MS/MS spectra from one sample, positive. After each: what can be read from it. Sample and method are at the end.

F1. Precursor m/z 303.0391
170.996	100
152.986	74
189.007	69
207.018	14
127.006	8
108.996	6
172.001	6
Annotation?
Reads as metal adduct ion. Confidence 0.74. It comes off at 0.5 min.

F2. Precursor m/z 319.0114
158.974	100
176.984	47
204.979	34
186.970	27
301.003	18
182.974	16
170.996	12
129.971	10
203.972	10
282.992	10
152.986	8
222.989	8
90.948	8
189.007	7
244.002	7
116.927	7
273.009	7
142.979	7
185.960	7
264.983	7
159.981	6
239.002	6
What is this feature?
Reads as inorganic or metal-containing ion. Confidence 0.80. It comes off at 0.5 min.

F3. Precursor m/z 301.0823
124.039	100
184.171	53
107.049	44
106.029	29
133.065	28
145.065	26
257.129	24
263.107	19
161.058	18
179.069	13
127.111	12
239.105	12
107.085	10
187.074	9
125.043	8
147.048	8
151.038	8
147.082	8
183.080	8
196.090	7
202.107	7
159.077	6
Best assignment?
Main product ions: 124.039 C6H6NO2+, 107.049 C7H7O+. Tentative composition C15H13N2O5+. Confidence 0.52. It comes off at 2.7 min.

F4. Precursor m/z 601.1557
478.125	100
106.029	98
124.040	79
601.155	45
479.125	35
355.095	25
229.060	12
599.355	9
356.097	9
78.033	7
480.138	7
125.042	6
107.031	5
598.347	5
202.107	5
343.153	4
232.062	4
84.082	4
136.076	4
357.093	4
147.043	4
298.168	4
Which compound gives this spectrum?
Fragments: 479.125 C28H19N2O6+, 478.125 C24H20N3O8+, 229.060 C12H9N2O3+, 124.040 C6H6NO2+, 106.029 C6H4NO+, 78.033 C5H4N+. [M+H]+ of C30H24N4O10; probably Nicofuranose, O=C(OCC1OC(O)(COC(=O)c2cccnc2)C(OC(=O)c2cccnc2)C1OC(=O)c1cccnc1)c1cccnc1 or a near isomer. Class: Carboxylic acids and derivatives. Confidence 0.73. It comes off at 2.8 min.
Ranked candidates for C30H24N4O10 [M+H]+: Nicofuranose, O=C(OCC1OC(O)(COC(=O)c2cccnc2)C(OC(=O)c2cccnc2)C1OC(=O)c1cccnc1)c1cccnc1: 0.37; O=C(OC1C(O)C(O)C(OC(=O)c2cccnc2)C(OC(=O)c2cccnc2)C1OC(=O)c1cccnc1)c1cccnc1: 0.08; O=C(OCC1OC(OC(=O)c2cccnc2)C(OC(=O)c2cccnc2)C(OC(=O)c2cccnc2)C1O)c1cccnc1 (in silico): 0.03; O=C(OCC1OC(OC(=O)c2cccnc2)C(O)C(OC(=O)c2cccnc2)C1OC(=O)c1cccnc1)c1cccnc1 (in silico): 0.03; other: 0.49

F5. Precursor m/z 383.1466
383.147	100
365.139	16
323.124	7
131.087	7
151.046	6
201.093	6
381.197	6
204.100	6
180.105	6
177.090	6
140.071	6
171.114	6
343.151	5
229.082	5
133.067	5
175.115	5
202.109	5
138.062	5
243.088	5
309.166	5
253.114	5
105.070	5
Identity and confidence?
Losses from the precursor: C2H4O2 to 323.124. Fragments: 177.090 C11H13O2+, 105.070 C8H9+. Tentative composition C20H24NaO6+. It comes off at 2.9 min.

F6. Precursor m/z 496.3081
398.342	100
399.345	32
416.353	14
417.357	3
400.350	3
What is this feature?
Peaks explained: 416.353 C27H46NO2+, 398.342 C27H44NO+. Tentative composition C27H46NO5S+. Class: Steroids and steroid derivatives. Confidence 0.60. It comes off at 2.9 min.
Ranked candidates for C27H45NO5S [M+H]+: CC(C)CCCC(C)C1CCC2C3CC(=NO)C4=CC(OS(=O)(=O)O)CCC4(C)C3CCC12C: 0.10; CC1CCC2C(C)C3CCC4C(CC5C4CC(O)C4CC(OS(=O)(=O)O)CCC45C)C3CN2C1 (in silico): 0.05; other: 0.85

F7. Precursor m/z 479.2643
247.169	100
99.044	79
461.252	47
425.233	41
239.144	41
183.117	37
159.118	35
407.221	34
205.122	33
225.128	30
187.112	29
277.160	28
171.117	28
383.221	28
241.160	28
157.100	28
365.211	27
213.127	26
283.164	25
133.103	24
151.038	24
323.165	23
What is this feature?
Losses from the precursor: 3 H2O to 425.233. Assigned ions: 247.169 C16H23O2+, 99.044 C5H7O2+. C26H39O8+; most likely C26H38O8 as [M+H]+. No structure assigned. Confidence 0.84. It comes off at 3.0 min.

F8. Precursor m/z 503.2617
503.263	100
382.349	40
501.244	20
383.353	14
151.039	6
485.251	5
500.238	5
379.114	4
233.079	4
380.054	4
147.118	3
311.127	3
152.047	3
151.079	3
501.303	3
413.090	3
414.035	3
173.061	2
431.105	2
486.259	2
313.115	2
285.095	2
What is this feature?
Losses from the precursor: H2O to 485.251. Fragments: 485.251 C26H38NaO7+, 233.079 C11H14NaO4+, 151.039 C8H7O3+. Tentative composition C26H40NaO8+. It comes off at 3.0 min.

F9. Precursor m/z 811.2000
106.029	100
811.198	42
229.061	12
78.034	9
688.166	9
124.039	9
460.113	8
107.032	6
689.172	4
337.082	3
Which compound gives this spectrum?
[M+H]+ of C42H30N6O12, probably inositol hexanicotinate, O=C(OC1C(OC(=O)c2cccnc2)C(OC(=O)c2cccnc2)C(OC(=O)c2cccnc2)C(OC(=O)c2cccnc2)C1OC(=O)c1cccnc1)c1cccnc1. Confidence 0.81. It comes off at 3.2 min.
Ranked candidates for C42H30N6O12 [M+H]+: inositol hexanicotinate, O=C(OC1C(OC(=O)c2cccnc2)C(OC(=O)c2cccnc2)C(OC(=O)c2cccnc2)C(OC(=O)c2cccnc2)C1OC(=O)c1cccnc1)c1cccnc1: 0.81; other: 0.19

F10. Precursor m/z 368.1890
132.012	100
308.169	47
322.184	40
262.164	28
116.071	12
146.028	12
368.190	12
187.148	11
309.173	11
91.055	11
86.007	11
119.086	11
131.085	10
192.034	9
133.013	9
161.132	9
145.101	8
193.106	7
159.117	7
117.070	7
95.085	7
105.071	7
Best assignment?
Losses from the precursor: CH2O2 to 322.184, C2H4O2 to 308.169. Main product ions: 322.184 C18H28NO2S+, 308.169 C17H26NO2S+, 187.148 C14H19+, 146.028 C5H8NO2S+, 132.012 C4H6NO2S+, 116.071 C5H10NO2+. C19H30NO4S+; most likely C19H29NO4S as [M+H]+. No structure assigned. Confidence 0.89. It comes off at 3.3 min.

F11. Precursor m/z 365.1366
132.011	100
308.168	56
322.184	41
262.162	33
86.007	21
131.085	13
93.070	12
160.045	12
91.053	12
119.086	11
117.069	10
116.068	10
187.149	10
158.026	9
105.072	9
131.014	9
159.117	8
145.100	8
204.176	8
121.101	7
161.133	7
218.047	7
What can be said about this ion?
Composition C20H22NaO5+; not identified further. This ion alone may not settle the call. Some main peaks are unassigned, so the spectrum may be mixed. It comes off at 3.3 min.

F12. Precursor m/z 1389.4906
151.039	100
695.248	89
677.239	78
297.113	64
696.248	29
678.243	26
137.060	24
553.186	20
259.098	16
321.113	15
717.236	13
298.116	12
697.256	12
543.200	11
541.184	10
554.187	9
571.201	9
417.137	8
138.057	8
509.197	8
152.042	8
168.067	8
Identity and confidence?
Possibly a dimer of the ion at 695.248. Fragments with one fitting formula: 151.039 C8H7O3+, 137.060 C8H9O2+. No confident formula. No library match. It comes off at 3.5 min.

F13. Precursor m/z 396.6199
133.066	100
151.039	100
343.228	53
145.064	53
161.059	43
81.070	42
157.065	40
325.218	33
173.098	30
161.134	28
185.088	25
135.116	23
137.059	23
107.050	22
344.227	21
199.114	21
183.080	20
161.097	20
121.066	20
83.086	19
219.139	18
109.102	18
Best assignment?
Fragments with one fitting formula: 83.086 C6H11+, 81.070 C6H9+. No confident formula. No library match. It comes off at 3.6 min.

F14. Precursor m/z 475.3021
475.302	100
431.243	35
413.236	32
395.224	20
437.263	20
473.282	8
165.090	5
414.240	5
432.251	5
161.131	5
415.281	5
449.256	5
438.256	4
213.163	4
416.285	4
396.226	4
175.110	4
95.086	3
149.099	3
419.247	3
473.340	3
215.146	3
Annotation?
Losses from the precursor: C2H4O2 to 415.281. Fragments with one fitting formula: 95.086 C7H11+. No confident formula. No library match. It comes off at 3.9 min.

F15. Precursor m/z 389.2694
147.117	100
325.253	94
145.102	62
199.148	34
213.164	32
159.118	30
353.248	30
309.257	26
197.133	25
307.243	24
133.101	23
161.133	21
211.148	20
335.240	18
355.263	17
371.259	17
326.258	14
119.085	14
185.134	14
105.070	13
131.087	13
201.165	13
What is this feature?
Losses from the precursor: H2O to 371.259, 2 H2O to 353.248, CH2O2 + H2O to 325.253. Fragment formulas: 325.253 C23H33O+, 147.117 C11H15+. Tentatively 3,12-Diketocholanic acid, CC(CCC(=O)O)C1CCC2C3CCC4CC(=O)CCC4(C)C3CC(=O)C12C (C24H36O4, [M+H]+). Class: Steroids and steroid derivatives. Confidence 0.68. It comes off at 4.1 min.
Ranked candidates for C24H36O4 [M+H]+: 3,12-Diketocholanic acid, CC(CCC(=O)O)C1CCC2C3CCC4CC(=O)CCC4(C)C3CC(=O)C12C: 0.68; 7,12-Dioxo-5beta-cholan-24-oic acid, CC(CCC(=O)O)C1CCC2C3C(=O)CC4CCCCC4(C)C3CC(=O)C12C: 0.03; other: 0.29
